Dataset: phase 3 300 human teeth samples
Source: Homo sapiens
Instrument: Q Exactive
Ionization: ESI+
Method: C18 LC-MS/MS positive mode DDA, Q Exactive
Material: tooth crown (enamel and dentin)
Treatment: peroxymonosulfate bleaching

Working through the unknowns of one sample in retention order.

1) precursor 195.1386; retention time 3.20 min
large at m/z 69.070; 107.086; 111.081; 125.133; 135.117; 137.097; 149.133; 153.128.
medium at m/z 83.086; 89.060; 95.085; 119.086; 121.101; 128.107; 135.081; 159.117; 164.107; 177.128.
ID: Precursor loses H2O to 177.128, C2H2O to 153.128, CH2O2 to 149.133, C2H4O2 to 135.117. Low-mass fragments fit 164.107 C10H14NO+, 153.128 C10H17O+, 149.133 C11H17+, 137.097 C9H13O+, 135.117 C10H15+, 135.081 C9H11O+, 128.107 C7H14NO+, 125.133 C9H17+, 121.101 C9H13+, 119.086 C9H11+, 111.081 C7H11O+, 107.086 C8H11+, 95.085 C7H11+, 89.060 C4H9O2+, 83.086 C6H11+, 69.070 C5H9+.

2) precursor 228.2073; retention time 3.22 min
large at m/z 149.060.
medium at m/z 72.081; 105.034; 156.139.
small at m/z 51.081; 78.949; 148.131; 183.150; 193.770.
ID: Tentative composition C12H26N3O+. A better scan would help confirm this. Some main peaks are unassigned, so the spectrum may be mixed.

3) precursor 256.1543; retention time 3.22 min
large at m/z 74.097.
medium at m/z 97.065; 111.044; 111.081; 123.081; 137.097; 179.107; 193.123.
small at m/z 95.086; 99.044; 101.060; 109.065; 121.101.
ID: Candidate ion formulas, none certain: C13H22NO4+ (89% of fragment height). Assuming C13H22NO4+: assigned ions: 193.123 C12H17O2+, 179.107 C11H15O2+, 137.097 C9H13O+, 121.101 C9H13+, 111.081 C7H11O+, 111.044 C6H7O2+, 109.065 C7H9O+, 101.060 C5H9O2+, 99.044 C5H7O2+, 97.065 C6H9O+, 95.086 C7H11+, 74.097 C4H12N+.

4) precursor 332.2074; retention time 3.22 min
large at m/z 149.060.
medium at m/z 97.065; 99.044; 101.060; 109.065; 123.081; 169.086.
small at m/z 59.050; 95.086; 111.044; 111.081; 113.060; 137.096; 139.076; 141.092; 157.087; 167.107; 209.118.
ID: C16H30NO6+; most likely C16H26O6 as [M+NH4]+. No structure assigned. A better scan would help confirm this.
Peak formulas, by exact mass: 59.050 = C3H7O+; 95.086 = C7H11+; 97.065 = C6H9O+; 99.044 = C5H7O2+; 101.060 = C5H9O2+; 109.065 = C7H9O+; 111.044 = C6H7O2+; 111.081 = C7H11O+; 113.060 = C6H9O2+; 137.096 = C9H13O+; 139.076 = C8H11O2+; 141.092 = C8H13O2+; 149.060 = C9H9O2+; 157.087 = C8H13O3+; 167.107 = C10H15O2+; 169.086 = C9H13O3+

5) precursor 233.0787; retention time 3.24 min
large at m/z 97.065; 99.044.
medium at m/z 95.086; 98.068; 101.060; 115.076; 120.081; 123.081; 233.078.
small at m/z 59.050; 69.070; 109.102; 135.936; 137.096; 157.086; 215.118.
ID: Candidate ion formulas, none certain: C11H14NaO4+ (73% of fragment height). Low-mass fragments fit 157.086 C8H13O3+, 137.096 C9H13O+, 109.102 C8H13+, 101.060 C5H9O2+, 99.044 C5H7O2+, 97.065 C6H9O+, 95.086 C7H11+, 69.070 C5H9+, 59.050 C3H7O+.

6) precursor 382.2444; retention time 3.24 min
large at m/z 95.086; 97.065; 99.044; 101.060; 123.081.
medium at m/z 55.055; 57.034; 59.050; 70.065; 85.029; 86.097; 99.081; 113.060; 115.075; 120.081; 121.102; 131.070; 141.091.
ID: Tentative composition C17H36NO8+.
Peak formulas, by exact mass: 55.055 = C4H7+; 57.034 = C3H5O+; 59.050 = C3H7O+; 85.029 = C4H5O2+; 95.086 = C7H11+; 97.065 = C6H9O+; 99.044 = C5H7O2+; 99.081 = C6H11O+; 101.060 = C5H9O2+; 113.060 = C6H9O2+; 115.075 = C6H11O2+; 121.102 = C9H13+; 131.070 = C6H11O3+; 141.091 = C8H13O2+

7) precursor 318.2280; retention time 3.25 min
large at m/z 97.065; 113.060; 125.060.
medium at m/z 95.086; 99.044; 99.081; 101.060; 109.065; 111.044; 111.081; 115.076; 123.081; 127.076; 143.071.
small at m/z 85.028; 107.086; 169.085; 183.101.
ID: C16H32NO5+; most likely C16H28O5 as [M+NH4]+. No structure assigned.
Peak formulas, by exact mass: 85.028 = C4H5O2+; 95.086 = C7H11+; 97.065 = C6H9O+; 99.044 = C5H7O2+; 99.081 = C6H11O+; 101.060 = C5H9O2+; 107.086 = C8H11+; 109.065 = C7H9O+; 111.044 = C6H7O2+; 111.081 = C7H11O+; 113.060 = C6H9O2+; 115.076 = C6H11O2+; 125.060 = C7H9O2+; 127.076 = C7H11O2+; 143.071 = C7H11O3+; 169.085 = C9H13O3+

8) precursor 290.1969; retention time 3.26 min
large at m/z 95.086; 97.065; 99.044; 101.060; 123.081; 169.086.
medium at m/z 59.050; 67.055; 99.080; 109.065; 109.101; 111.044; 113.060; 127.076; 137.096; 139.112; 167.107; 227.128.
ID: C14H28NO5+; most likely C14H24O5 as [M+NH4]+. No structure assigned.
Peak formulas, by exact mass: 59.050 = C3H7O+; 67.055 = C5H7+; 95.086 = C7H11+; 97.065 = C6H9O+; 99.044 = C5H7O2+; 99.080 = C6H11O+; 101.060 = C5H9O2+; 109.065 = C7H9O+; 109.101 = C8H13+; 111.044 = C6H7O2+; 113.060 = C6H9O2+; 127.076 = C7H11O2+; 137.096 = C9H13O+; 139.112 = C9H15O+; 227.128 = C12H19O4+ (loss of C2H9NO)

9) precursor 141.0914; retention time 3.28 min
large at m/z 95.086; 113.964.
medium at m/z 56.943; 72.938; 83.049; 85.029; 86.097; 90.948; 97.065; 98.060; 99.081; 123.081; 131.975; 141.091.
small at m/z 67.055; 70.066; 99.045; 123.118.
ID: Precursor loses C2H2O to 99.081, CH2O2 to 95.086, C4H8 to 85.029. Low-mass fragments fit 99.081 C6H11O+, 99.045 C5H7O2+, 98.060 C5H8NO+, 97.065 C6H9O+, 95.086 C7H11+, 85.029 C4H5O2+, 83.049 C5H7O+, 70.066 C4H8N+, 67.055 C5H7+.

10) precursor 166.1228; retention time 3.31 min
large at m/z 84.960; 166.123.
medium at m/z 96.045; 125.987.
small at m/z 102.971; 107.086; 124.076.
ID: Tentative composition C10H16NO+.

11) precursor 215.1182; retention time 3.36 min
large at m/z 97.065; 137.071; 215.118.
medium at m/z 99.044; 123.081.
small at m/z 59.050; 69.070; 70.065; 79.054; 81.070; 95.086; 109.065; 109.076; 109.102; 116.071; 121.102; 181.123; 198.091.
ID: Tentatively Butrepyrazinone, Cc1nc(Cc2ccccc2)c(=O)[nH]c1C or a related isomer (C13H14N2O, [M+H]+).
Peak formulas, by exact mass: 59.050 = C3H7O+; 69.070 = C5H9+; 70.065 = C4H8N+; 79.054 = C6H7+; 81.070 = C6H9+; 95.086 = C7H11+; 97.065 = C6H9O+; 109.065 = C7H9O+; 109.076 = C6H9N2+; 121.102 = C9H13+ (loss of C4H2N2O); 137.071 = C7H9N2O+ (loss of C6H6); 198.091 = C13H12NO+ (loss of NH3); 215.118 = precursor
Possible structures for C13H14N2O [M+H]+ (probability): Butrepyrazinone, Cc1nc(Cc2ccccc2)c(=O)[nH]c1C: 39%; 5-benzyl-4,6-dimethyl-1H-pyrimidin-2-one, Cc1nc(=O)[nH]c(C)c1Cc1ccccc1: 4%; none of these: 57%

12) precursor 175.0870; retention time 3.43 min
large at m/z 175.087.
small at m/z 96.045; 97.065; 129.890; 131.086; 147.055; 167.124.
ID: Tentative composition C10H11N2O+.
Peak formulas, by exact mass: 96.045 = C5H6NO+ (loss of C5H5N); 97.065 = C6H9O+ (loss of C4H2N2); 147.055 = C8H7N2O+ (loss of C2H4); 175.087 = precursor

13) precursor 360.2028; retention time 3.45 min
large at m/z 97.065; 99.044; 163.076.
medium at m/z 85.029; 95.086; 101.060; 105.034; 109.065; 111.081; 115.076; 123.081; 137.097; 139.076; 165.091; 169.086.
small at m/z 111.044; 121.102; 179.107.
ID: Candidate ion formulas, none certain: C17H30NO7+ (100% of fragment height). Assuming C17H30NO7+: peaks explained: 179.107 C11H15O2+, 169.086 C9H13O3+, 165.091 C10H13O2+, 163.076 C10H11O2+, 139.076 C8H11O2+, 137.097 C9H13O+, 121.102 C9H13+, 115.076 C6H11O2+, 111.081 C7H11O+, 111.044 C6H7O2+, 109.065 C7H9O+, 105.034 C7H5O+, 101.060 C5H9O2+, 99.044 C5H7O2+, 97.065 C6H9O+, 95.086 C7H11+, 85.029 C4H5O2+.

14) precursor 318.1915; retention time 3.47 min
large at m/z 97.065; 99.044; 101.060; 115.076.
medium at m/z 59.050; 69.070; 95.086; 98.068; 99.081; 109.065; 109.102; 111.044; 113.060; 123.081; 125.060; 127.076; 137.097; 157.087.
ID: C15H28NO6+; most likely C15H24O6 as [M+NH4]+. No structure assigned.
Peak formulas, by exact mass: 59.050 = C3H7O+; 69.070 = C5H9+; 95.086 = C7H11+; 97.065 = C6H9O+; 99.044 = C5H7O2+; 99.081 = C6H11O+; 101.060 = C5H9O2+; 109.065 = C7H9O+; 109.102 = C8H13+; 111.044 = C6H7O2+; 113.060 = C6H9O2+; 115.076 = C6H11O2+; 125.060 = C7H9O2+; 127.076 = C7H11O2+; 137.097 = C9H13O+; 157.087 = C8H13O3+
Possible structures for C15H24O6 [M+NH4]+ (probability): CC=COC1C(C2COC(C)(C)O2)OC2OC(C)(C)OC21: 11%; none of these: 89%

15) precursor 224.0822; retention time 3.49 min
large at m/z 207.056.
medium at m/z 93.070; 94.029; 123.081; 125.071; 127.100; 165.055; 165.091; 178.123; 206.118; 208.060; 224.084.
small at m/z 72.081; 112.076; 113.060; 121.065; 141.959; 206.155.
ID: Likely phenazine-1-carboxamide, NC(=O)c1cccc2nc3ccccc3nc12 (C13H9N3O, [M+H]+). Likely class: Diazanaphthalenes. A better scan would help confirm this.
Peak formulas, by exact mass: 94.029 = C5H4NO+; 207.056 = C13H7N2O+ (loss of NH3); 224.084 = precursor
Possible structures for C13H9N3O [M+H]+ (probability): phenazine-1-carboxamide, NC(=O)c1cccc2nc3ccccc3nc12: 84%; none of these: 16%

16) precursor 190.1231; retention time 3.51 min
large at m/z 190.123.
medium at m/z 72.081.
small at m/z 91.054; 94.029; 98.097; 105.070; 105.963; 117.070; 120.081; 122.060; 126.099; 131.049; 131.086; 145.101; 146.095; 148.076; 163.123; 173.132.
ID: C12H16NO+; most likely C12H15NO as [M+H]+. No structure assigned.
Peak formulas, by exact mass: 72.081 = C4H10N+; 91.054 = C7H7+ (loss of C5H9NO); 94.029 = C5H4NO+ (loss of C7H12); 98.097 = C6H12N+ (loss of C6H4O); 105.070 = C8H9+ (loss of C4H7NO); 117.070 = C9H9+ (loss of C3H7NO); 120.081 = C8H10N+ (loss of C4H6O); 122.060 = C7H8NO+ (loss of C5H8); 131.049 = C9H7O+ (loss of C3H9N); 131.086 = C10H11+ (loss of C2H5NO); 145.101 = C11H13+ (loss of CH3NO); 148.076 = C9H10NO+ (loss of C3H6); 190.123 = precursor

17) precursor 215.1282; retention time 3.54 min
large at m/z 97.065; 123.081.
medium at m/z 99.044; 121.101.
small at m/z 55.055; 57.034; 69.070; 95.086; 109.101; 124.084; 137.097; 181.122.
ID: C11H19O4+; most likely C11H18O4 as [M+H]+. No structure assigned.
Peak formulas, by exact mass: 55.055 = C4H7+; 57.034 = C3H5O+; 69.070 = C5H9+; 95.086 = C7H11+; 97.065 = C6H9O+; 99.044 = C5H7O2+; 109.101 = C8H13+; 121.101 = C9H13+ (loss of C2H6O4); 137.097 = C9H13O+ (loss of C2H6O3)

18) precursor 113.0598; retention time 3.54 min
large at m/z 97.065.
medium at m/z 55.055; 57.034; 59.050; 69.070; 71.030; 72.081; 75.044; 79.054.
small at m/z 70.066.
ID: Composition C6H9O2+; not identified further.

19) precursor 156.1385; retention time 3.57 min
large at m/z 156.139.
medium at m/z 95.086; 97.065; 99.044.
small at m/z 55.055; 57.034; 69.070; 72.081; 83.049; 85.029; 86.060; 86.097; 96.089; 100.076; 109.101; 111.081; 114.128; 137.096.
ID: C9H18NO+; most likely C9H17NO as [M+H]+. No structure assigned.
Peak formulas, by exact mass: 55.055 = C4H7+; 57.034 = C3H5O+ (loss of C6H13N); 69.070 = C5H9+ (loss of C4H9NO); 72.081 = C4H10N+ (loss of C5H8O); 83.049 = C5H7O+ (loss of C4H11N); 86.060 = C4H8NO+ (loss of C5H10); 86.097 = C5H12N+ (loss of C4H6O); 95.086 = C7H11+ (loss of C2H7NO); 97.065 = C6H9O+ (loss of C3H9N); 100.076 = C5H10NO+ (loss of C4H8); 109.101 = C8H13+ (loss of CH5NO); 111.081 = C7H11O+ (loss of C2H7N); 114.128 = C7H16N+ (loss of C2H2O); 156.139 = precursor

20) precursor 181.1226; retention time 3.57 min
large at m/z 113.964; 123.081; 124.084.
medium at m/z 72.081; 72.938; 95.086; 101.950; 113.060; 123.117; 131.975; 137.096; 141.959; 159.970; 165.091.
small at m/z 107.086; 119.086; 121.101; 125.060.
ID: Composition C11H17O2+; not identified further. A better scan would help confirm this. Some main peaks are unassigned, so the spectrum may be mixed.

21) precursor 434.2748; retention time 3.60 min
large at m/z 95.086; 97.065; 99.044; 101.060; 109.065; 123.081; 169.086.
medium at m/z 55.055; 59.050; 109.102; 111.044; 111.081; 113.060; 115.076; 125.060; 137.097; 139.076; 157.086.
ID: C21H40NO8+; most likely C21H36O8 as [M+NH4]+. No structure assigned.
Peak formulas, by exact mass: 55.055 = C4H7+; 59.050 = C3H7O+; 95.086 = C7H11+; 97.065 = C6H9O+; 99.044 = C5H7O2+; 101.060 = C5H9O2+; 109.065 = C7H9O+; 109.102 = C8H13+; 111.044 = C6H7O2+; 111.081 = C7H11O+; 113.060 = C6H9O2+; 115.076 = C6H11O2+; 125.060 = C7H9O2+; 137.097 = C9H13O+; 139.076 = C8H11O2+; 157.086 = C8H13O3+; 169.086 = C9H13O3+

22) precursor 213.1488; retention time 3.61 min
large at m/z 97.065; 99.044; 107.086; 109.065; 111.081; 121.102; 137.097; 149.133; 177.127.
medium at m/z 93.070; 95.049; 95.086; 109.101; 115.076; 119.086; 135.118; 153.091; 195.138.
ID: Precursor loses H2O to 195.138, 2 H2O to 177.127, CH2O2 + H2O to 149.133. Low-mass fragments fit 153.091 C9H13O2+, 149.133 C11H17+, 137.097 C9H13O+, 135.118 C10H15+, 121.102 C9H13+, 115.076 C6H11O2+, 111.081 C7H11O+, 109.101 C8H13+, 109.065 C7H9O+, 107.086 C8H11+, 99.044 C5H7O2+, 97.065 C6H9O+, 95.086 C7H11+, 95.049 C6H7O+, 93.070 C7H9+.

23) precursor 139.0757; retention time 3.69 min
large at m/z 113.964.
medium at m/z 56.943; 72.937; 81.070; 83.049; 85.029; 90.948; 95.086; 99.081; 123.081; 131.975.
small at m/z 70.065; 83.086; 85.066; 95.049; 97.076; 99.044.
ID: Composition C8H11O2+; not identified further. A better scan would help confirm this. Some main peaks are unassigned, so the spectrum may be mixed.

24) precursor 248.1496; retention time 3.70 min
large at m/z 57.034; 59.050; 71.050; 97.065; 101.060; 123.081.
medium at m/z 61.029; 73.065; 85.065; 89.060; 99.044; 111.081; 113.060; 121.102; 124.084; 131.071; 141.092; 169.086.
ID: C11H22NO5+; most likely C11H18O5 as [M+NH4]+. No structure assigned.
Peak formulas, by exact mass: 57.034 = C3H5O+; 59.050 = C3H7O+; 61.029 = C2H5O2+; 71.050 = C4H7O+; 73.065 = C4H9O+; 85.065 = C5H9O+; 89.060 = C4H9O2+; 97.065 = C6H9O+; 99.044 = C5H7O2+; 101.060 = C5H9O2+; 111.081 = C7H11O+; 113.060 = C6H9O2+; 121.102 = C9H13+; 131.071 = C6H11O3+; 141.092 = C8H13O2+; 169.086 = C9H13O3+ (loss of C2H9NO2)

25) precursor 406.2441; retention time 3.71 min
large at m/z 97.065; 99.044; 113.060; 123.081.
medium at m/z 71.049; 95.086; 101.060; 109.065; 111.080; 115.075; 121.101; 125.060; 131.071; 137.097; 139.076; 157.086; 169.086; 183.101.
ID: C19H36NO8+; most likely C19H32O8 as [M+NH4]+. No structure assigned.
Peak formulas, by exact mass: 71.049 = C4H7O+; 95.086 = C7H11+; 97.065 = C6H9O+; 99.044 = C5H7O2+; 101.060 = C5H9O2+; 109.065 = C7H9O+; 111.080 = C7H11O+; 113.060 = C6H9O2+; 115.075 = C6H11O2+; 121.101 = C9H13+; 125.060 = C7H9O2+; 131.071 = C6H11O3+; 137.097 = C9H13O+; 139.076 = C8H11O2+; 157.086 = C8H13O3+; 169.086 = C9H13O3+; 183.101 = C10H15O3+
